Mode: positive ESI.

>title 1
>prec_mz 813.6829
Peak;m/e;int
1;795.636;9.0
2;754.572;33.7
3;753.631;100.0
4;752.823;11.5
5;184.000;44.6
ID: Tentative composition C47H94N2O6P+. This scan alone may not settle the call. Observed at 1415 s.

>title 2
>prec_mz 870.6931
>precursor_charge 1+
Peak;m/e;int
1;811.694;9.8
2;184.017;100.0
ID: Tentative composition C50H97NO8P+. This scan alone may not settle the call. Observed at 1451 s.

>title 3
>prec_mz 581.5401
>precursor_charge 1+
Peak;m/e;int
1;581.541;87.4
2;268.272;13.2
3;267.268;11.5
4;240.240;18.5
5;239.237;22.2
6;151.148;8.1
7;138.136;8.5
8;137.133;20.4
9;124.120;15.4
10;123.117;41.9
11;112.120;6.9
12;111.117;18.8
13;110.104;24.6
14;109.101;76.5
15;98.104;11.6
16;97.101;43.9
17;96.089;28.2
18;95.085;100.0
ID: Tentative composition C37H71O4+. Observed at 1448 s.

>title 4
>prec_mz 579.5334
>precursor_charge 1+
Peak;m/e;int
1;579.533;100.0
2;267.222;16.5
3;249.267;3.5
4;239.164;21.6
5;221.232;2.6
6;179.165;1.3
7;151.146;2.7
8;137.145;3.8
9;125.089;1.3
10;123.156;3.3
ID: The ion is C37H71O4+. This scan alone may not settle the call. Observed at 1445 s.

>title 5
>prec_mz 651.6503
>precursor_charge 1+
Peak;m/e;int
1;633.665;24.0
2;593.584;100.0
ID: Likely inorganic or metal-containing ion. Observed at 1432 s.

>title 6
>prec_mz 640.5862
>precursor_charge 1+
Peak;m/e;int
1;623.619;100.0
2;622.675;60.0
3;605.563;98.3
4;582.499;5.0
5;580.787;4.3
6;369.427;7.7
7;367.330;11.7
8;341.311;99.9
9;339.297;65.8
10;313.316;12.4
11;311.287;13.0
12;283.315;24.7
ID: Tentative composition C39H78NO5+. Some main peaks are unassigned, so the spectrum may be mixed. Observed at 1454 s.

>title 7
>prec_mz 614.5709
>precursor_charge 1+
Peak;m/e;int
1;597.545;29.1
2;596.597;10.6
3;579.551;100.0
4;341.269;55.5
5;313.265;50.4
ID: Tentative composition C37H76NO5+. Some main peaks are unassigned, so the spectrum may be mixed. Observed at 1447 s.

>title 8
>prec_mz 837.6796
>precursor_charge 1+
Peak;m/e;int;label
1;837.676;10.1;C47H95N2NaO6P+ (precursor)
2;778.607;61.2;C44H86NNaO6P+ loss of C3H9N
3;654.616;100.0;
4;632.635;6.4;C42H82NO2+
5;146.982;22.0;C2H5NaO4P+
ID: Likely the lipid SM 42:1;O2 (C47H95N2O6P, [M+Na]+). Observed at 1418 s.

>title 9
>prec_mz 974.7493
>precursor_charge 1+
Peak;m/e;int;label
1;974.762;13.5;
2;956.736;100.0;C54H102NO12+ loss of H2O
3;916.881;5.3;
4;650.594;9.8;
5;632.655;68.8;
ID: Likely the lipid Hex2Cer 42:1;O2 (C54H103NO13, [M+H]+). This scan alone may not settle the call. Observed at 1435 s.

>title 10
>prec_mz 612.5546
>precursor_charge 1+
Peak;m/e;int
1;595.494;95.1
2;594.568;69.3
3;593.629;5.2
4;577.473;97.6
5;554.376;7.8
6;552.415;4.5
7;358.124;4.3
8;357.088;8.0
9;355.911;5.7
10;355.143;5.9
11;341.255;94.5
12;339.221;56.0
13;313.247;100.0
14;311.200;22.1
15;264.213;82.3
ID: Tentative composition C37H74NO5+. Some main peaks are unassigned, so the spectrum may be mixed. Observed at 1403 s.

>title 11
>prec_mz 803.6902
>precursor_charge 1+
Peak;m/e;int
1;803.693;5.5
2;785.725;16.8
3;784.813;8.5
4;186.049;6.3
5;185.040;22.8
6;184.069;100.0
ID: Tentative composition C46H94N2O6P+. What was isolated is the M+2 isotope of that ion. Observed at 1425 s.

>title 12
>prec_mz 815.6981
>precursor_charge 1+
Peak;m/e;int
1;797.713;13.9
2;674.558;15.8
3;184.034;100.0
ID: Tentative composition C47H96N2O6P+. Some main peaks are unassigned, so the spectrum may be mixed. Observed at 1428 s.

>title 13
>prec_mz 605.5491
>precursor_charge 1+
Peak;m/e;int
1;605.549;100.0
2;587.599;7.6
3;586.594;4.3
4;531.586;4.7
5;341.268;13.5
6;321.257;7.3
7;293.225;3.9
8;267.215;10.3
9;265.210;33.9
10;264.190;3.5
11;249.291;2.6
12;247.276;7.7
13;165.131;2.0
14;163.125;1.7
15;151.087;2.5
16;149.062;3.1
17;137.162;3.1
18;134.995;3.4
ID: The ion is C39H73O4+. This scan alone may not settle the call. Observed at 1453 s.

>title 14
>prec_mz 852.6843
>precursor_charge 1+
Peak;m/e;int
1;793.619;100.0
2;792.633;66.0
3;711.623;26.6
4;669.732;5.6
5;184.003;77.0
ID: Tentative composition C50H95NO7P+. This scan alone may not settle the call. Observed at 1437 s.

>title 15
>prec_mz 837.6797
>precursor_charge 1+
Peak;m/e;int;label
1;837.684;7.2;C47H95N2NaO6P+ (precursor)
2;778.608;48.7;C44H86NNaO6P+ loss of C3H9N
3;654.616;100.0;
4;146.982;11.8;C2H5NaO4P+
ID: Likely the lipid SM 42:1;O2 (C47H95N2O6P, [M+Na]+). Observed at 1458 s.

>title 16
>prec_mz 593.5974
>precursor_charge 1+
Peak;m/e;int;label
1;327.337;48.7;C20H43N2O+
2;310.311;100.0;C20H40NO+
3;309.327;27.8;C20H41N2+
ID: Likely CCCCCCCCCCCCCCCCCC(=O)NCCNC(=O)CCCCCCCCCCCCCCCCC or a close isomer (C38H76N2O2, [M+H]+). Observed at 1432 s.
Ranked candidates for C38H76N2O2 [M+H]+: 75% CCCCCCCCCCCCCCCCCC(=O)NCCNC(=O)CCCCCCCCCCCCCCCCC; 25% something else

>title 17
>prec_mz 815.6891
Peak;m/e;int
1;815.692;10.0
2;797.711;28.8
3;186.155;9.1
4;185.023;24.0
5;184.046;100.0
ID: Tentative composition C47H94N2O6P+. What was isolated is the M+2 isotope of that ion. Observed at 1396 s.

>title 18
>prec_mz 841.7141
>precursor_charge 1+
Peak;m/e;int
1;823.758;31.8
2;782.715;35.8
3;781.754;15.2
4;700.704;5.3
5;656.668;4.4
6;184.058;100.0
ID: Tentative composition C49H98N2O6P+. This scan alone may not settle the call. Some main peaks are unassigned, so the spectrum may be mixed. Observed at 1457 s.

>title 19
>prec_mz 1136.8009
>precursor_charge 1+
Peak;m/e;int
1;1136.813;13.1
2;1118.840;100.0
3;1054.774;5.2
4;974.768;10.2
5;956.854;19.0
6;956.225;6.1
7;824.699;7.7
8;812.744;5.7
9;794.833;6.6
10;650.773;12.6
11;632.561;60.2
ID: Tentative composition C60H114NO18+. This scan alone may not settle the call. Observed at 1423 s.

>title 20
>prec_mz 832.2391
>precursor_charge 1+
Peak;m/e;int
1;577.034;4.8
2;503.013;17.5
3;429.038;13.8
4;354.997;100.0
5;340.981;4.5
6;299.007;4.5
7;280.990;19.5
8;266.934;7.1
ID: Likely siloxane background ion. This scan alone may not settle the call. Observed at 1408 s.

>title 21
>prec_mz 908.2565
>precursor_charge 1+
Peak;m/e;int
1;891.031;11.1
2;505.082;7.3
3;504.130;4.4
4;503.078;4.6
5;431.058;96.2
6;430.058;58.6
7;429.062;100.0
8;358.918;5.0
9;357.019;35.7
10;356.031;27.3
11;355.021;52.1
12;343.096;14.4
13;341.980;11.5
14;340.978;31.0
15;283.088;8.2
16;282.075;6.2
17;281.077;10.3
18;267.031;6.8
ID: Likely siloxane background ion. This scan alone may not settle the call. Observed at 1445 s.

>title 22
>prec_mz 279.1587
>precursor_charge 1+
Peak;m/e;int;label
1;262.179;5.0;
2;149.023;100.0;C8H5O3+ loss of C8H18O
ID: Likely formula C16H22O4 ([M+H]+, ion C16H23O4+). Class: Benzene and substituted derivatives. Observed at 1435 s.
Ranked candidates for C16H22O4 [M+H]+: 30% Dibutyl phthalate, CCCCOC(=O)c1ccccc1C(=O)OCCCC; 11% Diisobutyl phthalate, CC(C)COC(=O)c1ccccc1C(=O)OCC(C)C; 7% MEHP, CCCCC(CC)COC(=O)c1ccccc1C(=O)O; 5% Octyl hydrogen phthalate, CCCCCCCCOC(=O)c1ccccc1C(=O)O; 47% something else

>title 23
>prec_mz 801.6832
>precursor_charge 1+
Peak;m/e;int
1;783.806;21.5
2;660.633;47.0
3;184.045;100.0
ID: Likely the lipid PE-Cer 44:1;O2 (C46H93N2O6P, [M+H]+). This scan alone may not settle the call. Observed at 1412 s.

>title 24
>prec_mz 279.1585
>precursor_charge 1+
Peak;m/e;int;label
1;262.180;5.1;
2;149.023;100.0;C8H5O3+ loss of C8H18O
ID: Likely formula C16H22O4 ([M+H]+, ion C16H23O4+). Class: Benzene and substituted derivatives. This scan alone may not settle the call. Observed at 1399 s.
Ranked candidates for C16H22O4 [M+H]+: 25% Dibutyl phthalate, CCCCOC(=O)c1ccccc1C(=O)OCCCC; 6% Diisobutyl phthalate, CC(C)COC(=O)c1ccccc1C(=O)OCC(C)C; 6% Octyl hydrogen phthalate, CCCCCCCCOC(=O)c1ccccc1C(=O)O; 63% something else

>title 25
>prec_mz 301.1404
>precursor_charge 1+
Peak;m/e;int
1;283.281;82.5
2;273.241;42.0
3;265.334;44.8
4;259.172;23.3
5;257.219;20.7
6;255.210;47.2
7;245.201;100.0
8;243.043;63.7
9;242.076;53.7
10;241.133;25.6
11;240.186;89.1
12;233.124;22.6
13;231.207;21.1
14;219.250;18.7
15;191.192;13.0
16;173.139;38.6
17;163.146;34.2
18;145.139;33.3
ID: Tentative composition C16H22NaO4+. Observed at 1440 s.

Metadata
Sample origin: Homo sapiens
MS platform: LTQ Orbitrap Velos
Sample: time: 24 h post infection; method: positive ion mode lipidomics, LC-MS/MS; treatment: mock infection; material: cultured cells (lipid extract); strain: Huh7 cell line
Project: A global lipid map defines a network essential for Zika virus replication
